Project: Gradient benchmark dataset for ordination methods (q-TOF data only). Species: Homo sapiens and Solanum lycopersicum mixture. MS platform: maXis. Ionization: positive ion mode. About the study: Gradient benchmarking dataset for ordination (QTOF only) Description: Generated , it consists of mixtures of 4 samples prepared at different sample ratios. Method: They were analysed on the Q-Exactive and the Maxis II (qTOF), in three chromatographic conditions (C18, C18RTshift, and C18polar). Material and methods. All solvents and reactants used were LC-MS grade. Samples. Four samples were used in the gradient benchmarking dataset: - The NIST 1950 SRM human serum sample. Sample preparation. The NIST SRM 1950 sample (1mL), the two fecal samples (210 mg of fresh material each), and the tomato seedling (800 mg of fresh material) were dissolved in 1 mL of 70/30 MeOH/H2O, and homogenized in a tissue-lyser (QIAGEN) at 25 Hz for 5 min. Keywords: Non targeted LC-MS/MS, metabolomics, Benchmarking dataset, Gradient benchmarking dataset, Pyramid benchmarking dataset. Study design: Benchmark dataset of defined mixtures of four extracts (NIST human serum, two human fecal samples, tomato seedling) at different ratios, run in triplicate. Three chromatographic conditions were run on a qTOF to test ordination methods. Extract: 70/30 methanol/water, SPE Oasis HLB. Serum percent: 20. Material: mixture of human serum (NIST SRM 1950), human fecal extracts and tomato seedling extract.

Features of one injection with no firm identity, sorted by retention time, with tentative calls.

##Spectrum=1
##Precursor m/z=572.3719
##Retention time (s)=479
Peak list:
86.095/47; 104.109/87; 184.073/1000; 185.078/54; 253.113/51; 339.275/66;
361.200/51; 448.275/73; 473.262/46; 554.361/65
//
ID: A weak lead: LPC 22:4, C30H54NO7P, [M+H]+. (p = 0.50).
Peak assignments: 554.361 C30H53NO6P+ loss of H2O | 184.073 C5H15NO4P+

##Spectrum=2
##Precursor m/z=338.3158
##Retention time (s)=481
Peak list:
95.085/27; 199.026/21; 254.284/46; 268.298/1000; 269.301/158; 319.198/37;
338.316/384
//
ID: Tentative formulas, best first: C20H40N3O+, score 0.58. Top candidate: [M+H]+ of C20H39N3O. Under C20H40N3O+: peaks explained: 268.298 C18H38N+, 254.284 C17H36N+.

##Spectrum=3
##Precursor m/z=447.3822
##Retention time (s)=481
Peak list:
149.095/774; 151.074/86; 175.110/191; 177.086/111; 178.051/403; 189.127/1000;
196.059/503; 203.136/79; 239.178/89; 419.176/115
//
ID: Ion formula probably C29H51O3+. A better scan would help confirm this.

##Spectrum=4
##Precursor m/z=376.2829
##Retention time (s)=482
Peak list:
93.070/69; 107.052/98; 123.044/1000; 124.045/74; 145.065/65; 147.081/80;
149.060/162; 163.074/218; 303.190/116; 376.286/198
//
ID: Ion formula C23H38NO3+; adduct and structure open. Class: Phenols. A better scan would help confirm this. (p = 0.95).
Peak assignments: 376.286 precursor | 149.060 C9H9O2+ | 145.065 C10H9O+ | 123.044 C7H7O2+ | 93.070 C7H9+

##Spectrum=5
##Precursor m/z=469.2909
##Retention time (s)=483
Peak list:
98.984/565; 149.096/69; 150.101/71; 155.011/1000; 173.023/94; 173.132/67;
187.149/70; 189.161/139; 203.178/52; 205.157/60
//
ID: Probably LPG O-16:1, C22H45O8P, as [M+H]+. (p = 0.70).
Peak assignments: 205.157 C14H21O+ | 203.178 C15H23+ | 187.149 C14H19+ | 173.132 C13H17+ | 155.011 C3H8O5P+ | 149.096 C10H13O+ | 98.984 H4O4P+

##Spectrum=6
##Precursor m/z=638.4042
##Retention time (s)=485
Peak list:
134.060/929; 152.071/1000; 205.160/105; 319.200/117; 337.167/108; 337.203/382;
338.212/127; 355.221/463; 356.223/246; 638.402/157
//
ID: Ion formula probably C38H56NO7+. (p = 0.59).
Peak assignments: 638.402 precursor | 356.223 C22H30NO3+ | 338.212 C22H28NO2+ | 337.203 C22H27NO2+• | 337.167 C21H23NO3+• | 152.071 C8H10NO2+ | 134.060 C8H8NO+
Chance of each structure for C38H55NO7 [M+H]+: 8% CNc1ccccc1C(=O)OC1CC2(C)C(O)CC3(C)C(C(=O)CC4C5(C)CCC(O)C(C)(CO)C5CCC43C)C2CC1(C)C=O | 8% CNc1ccccc1C(=O)OC1CC2(C)C(O)CC3(C)C4(C)CCC5C(C)(CO)C(O)CCC5(C)C4CC4OC43C2CC1(C)C=O | 84% other

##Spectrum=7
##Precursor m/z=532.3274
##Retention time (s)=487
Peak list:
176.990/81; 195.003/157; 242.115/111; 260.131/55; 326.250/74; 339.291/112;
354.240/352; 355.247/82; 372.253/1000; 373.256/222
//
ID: Ion formula probably C28H47NNaO7+. A better scan would help confirm this. (p = 0.62).
Peak assignments: 372.253 C23H34NO3+ | 354.240 C21H33NNaO2+ | 242.115 C13H17NNaO2+

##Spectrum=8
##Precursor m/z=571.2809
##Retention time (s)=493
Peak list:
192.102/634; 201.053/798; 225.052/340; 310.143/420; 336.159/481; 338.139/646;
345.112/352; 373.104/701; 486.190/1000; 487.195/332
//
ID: Tentatively O=C(C1C=CC(c2ccc3c(c2)OCO3)C(C=Cc2ccc3c(c2)OCO3)C1C(=O)N1CCCCC1)N1CCCCC1 or a related isomer (C34H38N2O6, [M+H]+). Class: Benzodioxoles. (p = 0.51).
Peak assignments: 486.190 C29H28NO6+ loss of C5H11N | 373.104 C23H17O5+ | 345.112 C22H17O4+ | 338.139 C20H20NO4+ | 336.159 C21H22NO3+ | 310.143 C19H20NO3+ | 201.053 C12H9O3+ | 192.102 C11H14NO2+
Chance of each structure for C34H38N2O6 [M+H]+: 15% O=C(C1C=CC(c2ccc3c(c2)OCO3)C(C=Cc2ccc3c(c2)OCO3)C1C(=O)N1CCCCC1)N1CCCCC1 | 13% O=C(C1C=CC(c2ccc3c(c2)OCO3)C(C(=O)N2CCCCC2)C1C=Cc1ccc2c(c1)OCO2)N1CCCCC1 | 5% Pipercyclobutanamide A(rel), O=C(C=CC1C(C=Cc2ccc3c(c2)OCO3)C(C(=O)N2CCCCC2)C1c1ccc2c(c1)OCO2)N1CCCCC1 | 5% O=C(C=CC1C(c2ccc3c(c2)OCO3)C=CC(C(=O)N2CCCCC2)C1c1ccc2c(c1)OCO2)N1CCCCC1 | 3% O=C(C1C(C=Cc2ccc3c(c2)OCO3)C(C=Cc2ccc3c(c2)OCO3)C1C(=O)N1CCCCC1)N1CCCCC1 | 59% other

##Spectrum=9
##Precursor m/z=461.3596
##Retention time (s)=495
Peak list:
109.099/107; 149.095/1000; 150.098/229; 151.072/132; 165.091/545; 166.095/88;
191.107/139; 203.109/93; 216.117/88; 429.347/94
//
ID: Ion formula probably C29H49O4+. A better scan would help confirm this. (p = 0.78).
Peak assignments: 191.107 C12H15O2+ | 165.091 C10H13O2+ | 149.095 C10H13O+

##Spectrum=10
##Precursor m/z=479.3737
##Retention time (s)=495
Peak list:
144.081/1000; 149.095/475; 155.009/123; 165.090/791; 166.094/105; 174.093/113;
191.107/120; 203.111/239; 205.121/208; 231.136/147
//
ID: Ion C29H51O5+, likely [M+H]+ of C29H50O5; structure open. Class: Prenol lipids. (p = 0.86).
Peak assignments: 231.136 C15H19O2+ | 205.121 C13H17O2+ | 191.107 C12H15O2+ | 165.090 C10H13O2+ | 149.095 C10H13O+
Chance of each structure for C29H50O5 [M+H]+: 30% Cc1c(C)c2c(c(C)c1O)CCC(C)(CCCC(C)CCCC(C)(O)CCC(O)C(C)(C)O)O2 | 12% Cc1c(C)c2c(c(C)c1O)CCC(C)(CCCC(CO)CCCC(CO)CCCC(C)CO)O2 | 6% CCC(O)C(O)CCC(C)(O)CCCC(C)CCCC1(C)CCc2c(C)c(O)c(C)c(C)c2O1 | 52% other

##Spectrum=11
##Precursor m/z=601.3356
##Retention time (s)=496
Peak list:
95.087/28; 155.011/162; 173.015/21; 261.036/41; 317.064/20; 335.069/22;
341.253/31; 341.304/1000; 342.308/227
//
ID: Probably LPI 18:0, C27H53O12P, as [M+H]+. A better scan would help confirm this. (p = 0.73).
Peak assignments: 341.304 C21H41O3+ | 261.036 C6H14O9P+

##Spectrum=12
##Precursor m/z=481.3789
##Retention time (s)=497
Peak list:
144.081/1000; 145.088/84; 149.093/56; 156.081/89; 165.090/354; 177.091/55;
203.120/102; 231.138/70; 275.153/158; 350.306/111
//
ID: Ion formula probably C31H49N2O2+. (p = 0.72).
Peak assignments: 350.306 C22H40NO2+ | 231.138 C15H19O2+ | 177.091 C11H13O2+ | 165.090 C10H13O2+ | 156.081 C11H10N+ | 144.081 C10H10N+

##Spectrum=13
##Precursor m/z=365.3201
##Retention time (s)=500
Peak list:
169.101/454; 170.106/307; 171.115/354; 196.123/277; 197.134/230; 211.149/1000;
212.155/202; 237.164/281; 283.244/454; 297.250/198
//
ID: Small ions: 169.101 C13H13+.

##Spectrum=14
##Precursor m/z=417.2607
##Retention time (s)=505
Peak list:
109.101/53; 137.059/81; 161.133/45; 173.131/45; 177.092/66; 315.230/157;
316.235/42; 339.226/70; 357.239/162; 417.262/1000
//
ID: Ion formula probably C23H38NaO5+. (p = 0.76).
Peak assignments: 417.262 precursor | 357.239 C21H34NaO3+ loss of C2H4O2 | 161.133 C12H17+ | 137.059 C8H9O2+ | 109.101 C8H13+

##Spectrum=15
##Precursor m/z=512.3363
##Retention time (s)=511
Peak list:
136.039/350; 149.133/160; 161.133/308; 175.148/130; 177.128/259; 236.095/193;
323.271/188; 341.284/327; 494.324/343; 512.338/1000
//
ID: Ion formula probably C31H46NO5+. Class: Steroids and steroid derivatives. (p = 0.77).
Peak assignments: 512.338 precursor | 494.324 C31H44NO4+ loss of H2O | 341.284 C24H37O+ | 323.271 C24H35+ | 175.148 C13H19+ | 149.133 C11H17+ | 136.039 C7H6NO2+
Chance of each structure for C31H45NO5 [M+H]+: 14% CC(CCC(=O)Nc1ccc2c(c1)OCO2)C1CCC2C3C(O)CC4CC(O)CCC4(C)C3CCC12C | 6% CC(CCC(=O)Nc1ccc(O)c(C(=O)O)c1)C1CCC2C3C(O)CC4CCCCC4(C)C3CCC12C | 5% CC(CCC(=O)OCc1ccc([N+](=O)[O-])cc1)C1CCC2C3CCC4CC(O)CCC4(C)C3CCC12C | 75% other
